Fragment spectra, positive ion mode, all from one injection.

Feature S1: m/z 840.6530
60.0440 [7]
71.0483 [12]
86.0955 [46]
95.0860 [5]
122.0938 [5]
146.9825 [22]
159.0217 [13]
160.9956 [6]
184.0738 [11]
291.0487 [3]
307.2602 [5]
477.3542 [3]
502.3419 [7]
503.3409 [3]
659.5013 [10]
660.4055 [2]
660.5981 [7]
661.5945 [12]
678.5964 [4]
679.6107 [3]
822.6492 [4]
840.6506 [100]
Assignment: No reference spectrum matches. No confident formula. Fragments with one fitting formula: 95.0860 C7H11+, 86.0955 C5H12N+, 60.0440 C2H6NO+. Eluted at 12.6 min.

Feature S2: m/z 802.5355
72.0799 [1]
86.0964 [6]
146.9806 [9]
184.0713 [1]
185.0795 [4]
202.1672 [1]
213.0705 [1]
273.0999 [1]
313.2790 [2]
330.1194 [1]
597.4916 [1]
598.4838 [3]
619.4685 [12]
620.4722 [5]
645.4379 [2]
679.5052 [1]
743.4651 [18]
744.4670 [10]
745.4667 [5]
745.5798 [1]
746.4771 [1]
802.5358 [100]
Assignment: Ion formula C44H78NNaO8P+; adduct and structure open. Likely class: Glycerophospholipids. Eluted at 12.6 min.
Fragment ions: m/z 802.5358 C44H78NNaO8P+ precursor; m/z 744.4670 C41H70NaO8P+•; m/z 645.4379 C42H62O3P+; m/z 185.0795 C9H13O4+; m/z 146.9806 C2H5NaO4P+; m/z 86.0964 C5H12N+

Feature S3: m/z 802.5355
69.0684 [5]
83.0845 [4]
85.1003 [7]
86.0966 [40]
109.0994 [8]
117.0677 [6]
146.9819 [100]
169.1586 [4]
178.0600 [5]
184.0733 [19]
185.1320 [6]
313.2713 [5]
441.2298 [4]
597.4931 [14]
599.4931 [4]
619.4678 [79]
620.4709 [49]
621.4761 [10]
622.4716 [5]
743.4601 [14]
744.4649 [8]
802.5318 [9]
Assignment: Tentatively the lipid PC 36:5 (C44H78NO8P, [M+Na]+). A better scan would help confirm this. Eluted at 12.6 min.
Fragment ions: m/z 802.5318 C44H78NNaO8P+ precursor; m/z 743.4601 C41H69NaO8P+; m/z 313.2713 C19H37O3+; m/z 185.1320 C14H17+; m/z 178.0600 C4H14NNaO3P+; m/z 169.1586 C11H21O+; m/z 146.9819 C2H5NaO4P+; m/z 86.0966 C5H12N+; m/z 85.1003 C6H13+; m/z 83.0845 C6H11+

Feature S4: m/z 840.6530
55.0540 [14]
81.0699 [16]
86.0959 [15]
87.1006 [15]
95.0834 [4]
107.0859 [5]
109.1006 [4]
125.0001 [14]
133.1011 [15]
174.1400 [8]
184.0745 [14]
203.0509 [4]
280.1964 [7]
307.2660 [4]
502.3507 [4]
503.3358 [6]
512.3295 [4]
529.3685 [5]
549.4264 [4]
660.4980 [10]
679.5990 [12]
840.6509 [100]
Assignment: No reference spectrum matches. No confident formula. Fragments with one fitting formula: 133.1011 C10H13+, 109.1006 C8H13+, 107.0859 C8H11+, 86.0959 C5H12N+, 81.0699 C6H9+, 55.0540 C4H7+. Eluted at 12.6 min.

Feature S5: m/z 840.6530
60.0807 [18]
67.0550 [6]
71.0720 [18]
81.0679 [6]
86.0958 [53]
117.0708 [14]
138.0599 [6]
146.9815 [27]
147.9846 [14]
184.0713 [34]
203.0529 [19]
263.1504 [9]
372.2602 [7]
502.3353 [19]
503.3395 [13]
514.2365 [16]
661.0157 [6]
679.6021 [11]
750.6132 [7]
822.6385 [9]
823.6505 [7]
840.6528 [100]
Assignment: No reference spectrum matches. No confident formula. Losses from the precursor: H2O to 822.6385. Fragments with one fitting formula: 86.0958 C5H12N+, 60.0807 C3H10N+. Eluted at 12.6 min.

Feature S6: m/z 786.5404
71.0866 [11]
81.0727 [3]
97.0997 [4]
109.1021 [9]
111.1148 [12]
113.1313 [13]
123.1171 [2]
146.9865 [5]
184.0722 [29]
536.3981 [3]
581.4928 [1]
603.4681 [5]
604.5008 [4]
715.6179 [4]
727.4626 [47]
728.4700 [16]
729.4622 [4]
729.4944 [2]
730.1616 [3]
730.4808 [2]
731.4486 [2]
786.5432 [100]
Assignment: Likely formula C44H78NO7P ([M+Na]+, ion C44H78NNaO7P+). Likely class: Glycerophospholipids. Eluted at 12.6 min.
Fragment ions: m/z 786.5432 C44H78NNaO7P+ precursor; m/z 728.4700 C41H70NaO7P+•; m/z 727.4626 C41H69NaO7P+; m/z 123.1171 C9H15+; m/z 113.1313 C8H17+

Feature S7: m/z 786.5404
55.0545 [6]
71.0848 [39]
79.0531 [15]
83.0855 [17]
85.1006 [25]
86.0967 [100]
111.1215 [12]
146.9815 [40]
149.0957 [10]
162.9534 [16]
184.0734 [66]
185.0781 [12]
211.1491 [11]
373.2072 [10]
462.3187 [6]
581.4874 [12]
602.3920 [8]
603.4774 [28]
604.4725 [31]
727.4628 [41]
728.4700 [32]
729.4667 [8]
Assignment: Likely the lipid PC O-36:6 (C44H78NO7P, [M+Na]+). Eluted at 12.6 min.
Fragment ions: m/z 728.4700 C41H70NaO7P+•; m/z 727.4628 C41H69NaO7P+; m/z 603.4774 C41H63O3+; m/z 149.0957 C10H13O+; m/z 146.9815 C2H5NaO4P+; m/z 86.0967 C5H12N+; m/z 85.1006 C6H13+; m/z 83.0855 C6H11+; m/z 79.0531 C6H7+; m/z 71.0848 C5H11+; m/z 55.0545 C4H7+

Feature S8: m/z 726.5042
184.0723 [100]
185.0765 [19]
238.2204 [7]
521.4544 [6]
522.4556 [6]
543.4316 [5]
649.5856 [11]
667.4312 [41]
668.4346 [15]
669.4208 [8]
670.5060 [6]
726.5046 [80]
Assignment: Best ion formula, uncertain: C40H73NO8P+. Eluted at 12.6 min.
Fragment ions: m/z 726.5046 C40H73NO8P+ precursor; m/z 667.4312 C37H64O8P+; m/z 521.4544 C33H61O4+

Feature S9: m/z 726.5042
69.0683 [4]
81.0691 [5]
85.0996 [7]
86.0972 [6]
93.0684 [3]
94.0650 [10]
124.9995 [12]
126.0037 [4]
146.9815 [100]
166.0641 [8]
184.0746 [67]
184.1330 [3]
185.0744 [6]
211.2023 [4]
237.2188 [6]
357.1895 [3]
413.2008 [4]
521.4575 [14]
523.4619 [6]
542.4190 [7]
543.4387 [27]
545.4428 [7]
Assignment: Likely the lipid PC 30:1 (C38H74NO8P, [M+Na]+). A better scan would help confirm this. Eluted at 12.6 min.
Fragment ions: m/z 237.2188 C14H30NaO+; m/z 166.0641 C12H8N+; m/z 146.9815 C2H5NaO4P+; m/z 94.0650 C6H8N+; m/z 81.0691 C6H9+

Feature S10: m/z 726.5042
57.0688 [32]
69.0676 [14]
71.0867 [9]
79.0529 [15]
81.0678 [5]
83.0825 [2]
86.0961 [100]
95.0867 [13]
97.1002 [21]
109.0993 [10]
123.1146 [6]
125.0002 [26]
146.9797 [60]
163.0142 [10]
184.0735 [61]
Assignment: Likely the lipid PC 30:1 (C38H74NO8P, [M+Na]+). Eluted at 12.7 min.
Fragment ions: m/z 97.1002 C7H13+; m/z 86.0961 C5H12N+; m/z 57.0688 C4H9+

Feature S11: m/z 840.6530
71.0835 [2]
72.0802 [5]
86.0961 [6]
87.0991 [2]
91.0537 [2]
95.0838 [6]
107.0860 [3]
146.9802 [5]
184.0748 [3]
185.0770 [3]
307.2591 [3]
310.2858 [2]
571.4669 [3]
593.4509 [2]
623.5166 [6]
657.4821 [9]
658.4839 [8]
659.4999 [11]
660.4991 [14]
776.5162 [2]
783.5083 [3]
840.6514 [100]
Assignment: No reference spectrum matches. No confident formula. Fragments with one fitting formula: 107.0860 C8H11+, 91.0537 C7H7+, 86.0961 C5H12N+, 72.0802 C4H10N+. Eluted at 12.7 min.

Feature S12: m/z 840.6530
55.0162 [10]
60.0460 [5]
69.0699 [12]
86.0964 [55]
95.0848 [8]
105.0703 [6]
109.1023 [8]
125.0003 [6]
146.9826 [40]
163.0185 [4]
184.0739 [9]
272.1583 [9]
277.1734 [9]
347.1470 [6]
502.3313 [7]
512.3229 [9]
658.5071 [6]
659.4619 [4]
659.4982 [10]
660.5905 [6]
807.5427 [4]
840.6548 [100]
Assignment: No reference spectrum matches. No confident formula. Losses from the precursor: C6H12O6 to 660.5905. Fragments with one fitting formula: 105.0703 C8H9+, 95.0848 C7H11+, 86.0964 C5H12N+, 69.0699 C5H9+. Eluted at 12.7 min.

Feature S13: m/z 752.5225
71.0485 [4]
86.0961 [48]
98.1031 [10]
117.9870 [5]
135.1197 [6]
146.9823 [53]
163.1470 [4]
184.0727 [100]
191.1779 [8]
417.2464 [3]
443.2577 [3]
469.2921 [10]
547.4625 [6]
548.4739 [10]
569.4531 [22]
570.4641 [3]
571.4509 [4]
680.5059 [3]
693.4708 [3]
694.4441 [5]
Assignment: Best ion formula, uncertain: C40H76NNaO8P+. Likely class: Glycerophospholipids. Eluted at 12.7 min.
Fragment ions: m/z 469.2921 C22H46O8P+; m/z 191.1779 C14H23+; m/z 86.0961 C5H12N+; m/z 71.0485 C4H7O+

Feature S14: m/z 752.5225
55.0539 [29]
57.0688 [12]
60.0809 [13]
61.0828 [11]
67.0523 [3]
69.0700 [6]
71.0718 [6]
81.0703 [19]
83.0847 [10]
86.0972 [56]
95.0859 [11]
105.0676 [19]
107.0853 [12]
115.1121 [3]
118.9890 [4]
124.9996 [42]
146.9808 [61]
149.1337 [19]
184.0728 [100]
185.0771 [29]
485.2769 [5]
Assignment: Best ion formula, uncertain: C42H75NO8P+. Eluted at 12.7 min.
Fragment ions: m/z 124.9996 C2H6O4P+; m/z 118.9890 C3H4O3P+; m/z 107.0853 C8H11+; m/z 95.0859 C7H11+; m/z 83.0847 C6H11+; m/z 81.0703 C6H9+; m/z 69.0700 C5H9+; m/z 60.0809 C3H10N+; m/z 57.0688 C4H9+; m/z 55.0539 C4H7+

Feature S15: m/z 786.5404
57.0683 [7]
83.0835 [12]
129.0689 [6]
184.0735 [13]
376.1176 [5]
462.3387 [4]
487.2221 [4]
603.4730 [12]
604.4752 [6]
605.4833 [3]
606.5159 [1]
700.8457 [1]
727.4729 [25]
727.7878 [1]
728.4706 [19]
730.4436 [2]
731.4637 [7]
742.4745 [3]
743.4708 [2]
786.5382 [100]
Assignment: Best ion formula, uncertain: C44H78NNaO7P+. Likely class: Glycerophospholipids. Eluted at 12.7 min.
Fragment ions: m/z 786.5382 C44H78NNaO7P+ precursor; m/z 742.4745 C41H70NNaO7P+; m/z 728.4706 C41H70NaO7P+•; m/z 487.2221 C25H37NaO6P+; m/z 129.0689 C10H9+

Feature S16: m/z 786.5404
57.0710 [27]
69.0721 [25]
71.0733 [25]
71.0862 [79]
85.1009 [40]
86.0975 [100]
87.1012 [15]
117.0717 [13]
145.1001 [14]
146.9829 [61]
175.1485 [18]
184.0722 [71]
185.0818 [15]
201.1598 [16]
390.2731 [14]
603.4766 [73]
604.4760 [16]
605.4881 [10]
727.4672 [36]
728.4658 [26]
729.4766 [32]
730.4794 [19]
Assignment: Best ion formula, uncertain: C44H78NNaO7P+. Likely class: Glycerophospholipids. Eluted at 12.7 min.
Fragment ions: m/z 730.4794 C40H70NNaO7P+; m/z 729.4766 C41H71NaO7P+; m/z 727.4672 C41H69NaO7P+; m/z 603.4766 C41H63O3+; m/z 390.2731 C18H42NNaO4P+; m/z 185.0818 C12H11NO+•; m/z 175.1485 C13H19+; m/z 146.9829 C4H4O4P+; m/z 145.1001 C11H13+; m/z 85.1009 C6H13+; m/z 71.0862 C5H11+

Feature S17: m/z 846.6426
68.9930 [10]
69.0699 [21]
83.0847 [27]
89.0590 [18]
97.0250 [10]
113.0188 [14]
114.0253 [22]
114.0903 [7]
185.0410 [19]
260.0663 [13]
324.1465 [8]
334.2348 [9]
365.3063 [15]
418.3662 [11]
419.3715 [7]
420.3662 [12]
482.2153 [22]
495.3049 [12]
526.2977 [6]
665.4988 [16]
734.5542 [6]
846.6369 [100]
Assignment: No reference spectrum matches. No confident formula. Fragments with one fitting formula: 89.0590 C4H9O2+, 83.0847 C6H11+, 69.0699 C5H9+. Eluted at 12.7 min.

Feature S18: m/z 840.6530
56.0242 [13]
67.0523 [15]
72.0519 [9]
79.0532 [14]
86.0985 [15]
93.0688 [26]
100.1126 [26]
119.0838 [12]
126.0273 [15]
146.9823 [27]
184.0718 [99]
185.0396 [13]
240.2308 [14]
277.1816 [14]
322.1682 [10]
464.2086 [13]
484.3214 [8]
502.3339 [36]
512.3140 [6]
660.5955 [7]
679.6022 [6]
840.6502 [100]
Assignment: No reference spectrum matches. No confident formula. Fragments with one fitting formula: 100.1126 C6H14N+, 93.0688 C7H9+, 79.0532 C6H7+. Eluted at 12.7 min.

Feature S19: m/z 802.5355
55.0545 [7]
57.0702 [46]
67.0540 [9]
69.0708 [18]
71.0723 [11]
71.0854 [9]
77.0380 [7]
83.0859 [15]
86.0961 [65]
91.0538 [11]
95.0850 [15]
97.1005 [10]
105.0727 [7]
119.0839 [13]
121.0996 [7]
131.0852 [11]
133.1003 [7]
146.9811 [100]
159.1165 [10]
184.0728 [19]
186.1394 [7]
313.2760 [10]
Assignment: Likely formula C44H78NO8P ([M+Na]+, ion C44H78NNaO8P+). Likely class: Glycerophospholipids. Eluted at 12.7 min.
Fragment ions: m/z 159.1165 C12H15+; m/z 146.9811 C2H5NaO4P+; m/z 133.1003 C10H13+; m/z 131.0852 C10H11+; m/z 97.1005 C7H13+; m/z 95.0850 C7H11+; m/z 91.0538 C7H7+; m/z 86.0961 C5H12N+; m/z 83.0859 C6H11+; m/z 77.0380 C6H5+; m/z 71.0854 C5H11+; m/z 67.0540 C5H7+; m/z 57.0702 C4H9+; m/z 55.0545 C4H7+

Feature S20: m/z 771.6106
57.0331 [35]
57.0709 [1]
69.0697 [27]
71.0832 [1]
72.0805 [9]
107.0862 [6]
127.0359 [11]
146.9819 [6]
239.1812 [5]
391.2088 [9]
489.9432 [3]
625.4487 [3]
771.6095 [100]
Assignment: Best ion formula, uncertain: C46H84NaO7+. Another ion of the same compound would help confirm this. Eluted at 12.7 min.
Fragment ions: m/z 771.6095 C46H84NaO7+ precursor; m/z 127.0359 C4H8NaO3+; m/z 69.0697 C5H9+; m/z 57.0331 C3H5O+

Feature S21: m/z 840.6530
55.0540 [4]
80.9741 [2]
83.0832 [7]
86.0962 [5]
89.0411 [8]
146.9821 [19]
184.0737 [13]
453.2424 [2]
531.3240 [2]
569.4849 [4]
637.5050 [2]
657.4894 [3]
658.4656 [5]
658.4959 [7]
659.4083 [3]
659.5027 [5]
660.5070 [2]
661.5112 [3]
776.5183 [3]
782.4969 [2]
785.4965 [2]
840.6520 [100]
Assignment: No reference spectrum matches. No confident formula. Fragments with one fitting formula: 86.0962 C5H12N+, 55.0540 C4H7+. Eluted at 12.7 min.

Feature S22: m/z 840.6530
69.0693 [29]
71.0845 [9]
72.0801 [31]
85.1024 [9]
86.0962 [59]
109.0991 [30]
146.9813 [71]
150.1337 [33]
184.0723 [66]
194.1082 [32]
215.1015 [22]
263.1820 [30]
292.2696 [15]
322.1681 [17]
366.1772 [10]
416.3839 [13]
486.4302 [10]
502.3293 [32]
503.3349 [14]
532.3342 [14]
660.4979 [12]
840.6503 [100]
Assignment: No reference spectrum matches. No confident formula. Fragments with one fitting formula: 86.0962 C5H12N+, 72.0801 C4H10N+, 71.0845 C5H11+, 69.0693 C5H9+. Eluted at 12.7 min.

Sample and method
Organism or sample type: Tunicata
MS platform: 6545 Q-TOF LC/MS
Preparation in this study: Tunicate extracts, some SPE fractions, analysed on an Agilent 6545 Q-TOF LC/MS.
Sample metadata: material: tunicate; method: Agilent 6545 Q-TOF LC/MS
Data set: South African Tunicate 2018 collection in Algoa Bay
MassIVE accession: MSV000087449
